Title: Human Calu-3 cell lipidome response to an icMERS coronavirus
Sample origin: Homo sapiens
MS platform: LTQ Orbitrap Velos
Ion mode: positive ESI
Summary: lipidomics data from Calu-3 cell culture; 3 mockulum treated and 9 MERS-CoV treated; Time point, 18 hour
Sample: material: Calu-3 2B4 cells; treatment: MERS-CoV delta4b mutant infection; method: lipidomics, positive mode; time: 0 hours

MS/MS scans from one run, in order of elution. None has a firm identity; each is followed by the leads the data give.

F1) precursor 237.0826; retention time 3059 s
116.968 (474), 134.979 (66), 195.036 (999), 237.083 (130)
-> Probably not a sample metabolite as such: calcium adduct ion, CaC8H21O3S+. Estimated probability 0.93.

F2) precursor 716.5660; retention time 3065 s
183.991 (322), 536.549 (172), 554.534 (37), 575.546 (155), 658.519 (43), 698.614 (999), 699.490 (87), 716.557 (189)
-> Best ion formula, uncertain: C40H78NO9+. Another ion of the same compound would help confirm this. Some main peaks are unassigned, so the spectrum may be mixed.

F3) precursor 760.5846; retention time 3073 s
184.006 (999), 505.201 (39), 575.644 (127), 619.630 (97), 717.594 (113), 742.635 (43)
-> Best ion formula, uncertain: C42H83NO8P+. This scan alone may not settle the call. Estimated probability 0.81.

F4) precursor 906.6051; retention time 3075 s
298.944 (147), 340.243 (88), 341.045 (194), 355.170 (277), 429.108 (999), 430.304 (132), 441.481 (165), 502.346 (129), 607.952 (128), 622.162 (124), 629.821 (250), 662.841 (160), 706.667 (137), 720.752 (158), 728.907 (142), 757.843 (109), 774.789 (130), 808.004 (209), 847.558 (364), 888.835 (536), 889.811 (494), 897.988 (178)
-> Best ion formula, uncertain: C47H89NO13P+. Some main peaks are unassigned, so the spectrum may be mixed.

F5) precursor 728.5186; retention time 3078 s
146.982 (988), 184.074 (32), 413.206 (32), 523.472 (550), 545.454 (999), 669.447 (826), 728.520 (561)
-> C38H76NNaO8P+; most likely C38H76NO8P as [M+Na]+. No structure assigned. Estimated probability 0.90.
Fragment ions: 146.982 C2H5NaO4P+; 523.472 C33H63O4+; 669.447 C35H67NaO8P+ loss of C3H9N; 728.520 C38H76NNaO8P+ precursor

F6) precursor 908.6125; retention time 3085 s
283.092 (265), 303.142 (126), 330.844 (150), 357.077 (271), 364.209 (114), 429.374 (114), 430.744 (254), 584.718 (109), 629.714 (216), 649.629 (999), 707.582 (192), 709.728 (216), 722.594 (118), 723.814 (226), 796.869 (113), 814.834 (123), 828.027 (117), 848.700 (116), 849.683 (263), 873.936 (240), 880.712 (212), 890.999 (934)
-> Best ion formula, uncertain: C47H89NO13P+. The selected precursor is its M+2 isotope peak.

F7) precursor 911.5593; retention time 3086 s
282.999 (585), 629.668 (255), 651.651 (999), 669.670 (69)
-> Ion formula C47H85NaO13P+; adduct and structure open. This scan alone may not settle the call. Some main peaks are unassigned, so the spectrum may be mixed.

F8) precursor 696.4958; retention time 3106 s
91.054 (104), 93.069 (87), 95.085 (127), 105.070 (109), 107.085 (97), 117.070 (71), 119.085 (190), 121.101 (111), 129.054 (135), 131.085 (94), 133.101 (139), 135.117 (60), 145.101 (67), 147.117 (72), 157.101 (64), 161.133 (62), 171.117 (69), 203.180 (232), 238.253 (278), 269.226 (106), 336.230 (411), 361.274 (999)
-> C39H71NO7P+; most likely C39H70NO7P as [M+H]+. No structure assigned. Class: Glycerophospholipids. Estimated probability 0.99.
Fragment ions: 91.054 C7H7+; 93.069 C7H9+; 95.085 C7H11+; 105.070 C8H9+; 107.085 C8H11+; 117.070 C9H9+; 119.085 C9H11+; 121.101 C9H13+; 129.054 C6H9O3+; 131.085 C10H11+; 133.101 C10H13+; 135.117 C10H15+; 145.101 C11H13+; 147.117 C11H15+; 157.101 C12H13+; 161.133 C12H17+; 171.117 C13H15+; 203.180 C15H23+; 238.253 C16H32N+; 269.226 C20H29+; 336.230 C16H35NO4P+; 361.274 C23H37O3+
